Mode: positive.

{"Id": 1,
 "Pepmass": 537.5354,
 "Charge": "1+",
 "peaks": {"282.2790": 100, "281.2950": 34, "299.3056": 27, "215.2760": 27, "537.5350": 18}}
Likely N-[2-(hexadecanoylamino)ethyl]hexadecanamide, CCCCCCCCCCCCCCCC(=O)NCCNC(=O)CCCCCCCCCCCCCCC or a close isomer (C34H68N2O2, [M+H]+). (p = 0.72). RT = 748 s.
Fragment ions: m/z 281.2950 C18H37N2+; m/z 282.2790 C18H36NO+; m/z 299.3056 C18H39N2O+; m/z 537.5350 precursor
Candidates for C34H68N2O2 [M+H]+, with the chance of each: 0.72 N-[2-(hexadecanoylamino)ethyl]hexadecanamide, CCCCCCCCCCCCCCCC(=O)NCCNC(=O)CCCCCCCCCCCCCCC; 0.04 2-hexyl-N-[2-(2-hexyldecanoylamino)ethyl]decanamide, CCCCCCCCC(CCCCCC)C(=O)NCCNC(=O)C(CCCCCC)CCCCCCCC; 0.24 not listed

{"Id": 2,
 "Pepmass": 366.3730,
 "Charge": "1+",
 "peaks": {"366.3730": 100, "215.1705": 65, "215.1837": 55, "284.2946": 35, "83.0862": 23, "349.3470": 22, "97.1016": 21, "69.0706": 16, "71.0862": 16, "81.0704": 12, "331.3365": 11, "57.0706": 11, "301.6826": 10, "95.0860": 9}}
The ion is C24H48NO+. (p = 0.92). RT = 748 s.
Fragment ions: m/z 57.0706 C4H9+; m/z 69.0706 C5H9+; m/z 71.0862 C5H11+; m/z 81.0704 C6H9+; m/z 83.0862 C6H11+; m/z 95.0860 C7H11+; m/z 97.1016 C7H13+; m/z 284.2946 C18H38NO+; m/z 331.3365 C24H43+; m/z 349.3470 C24H45O+; m/z 366.3730 precursor

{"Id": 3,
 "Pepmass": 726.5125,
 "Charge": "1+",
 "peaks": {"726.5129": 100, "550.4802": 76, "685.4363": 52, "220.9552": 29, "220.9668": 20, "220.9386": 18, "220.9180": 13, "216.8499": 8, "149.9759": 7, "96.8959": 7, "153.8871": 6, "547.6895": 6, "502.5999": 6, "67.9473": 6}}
Best ion formula, uncertain: C38H73NNaO10+. This scan alone may not settle the call. RT = 749 s

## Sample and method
Method: laboratory 8
Run type: pooled QC
Project: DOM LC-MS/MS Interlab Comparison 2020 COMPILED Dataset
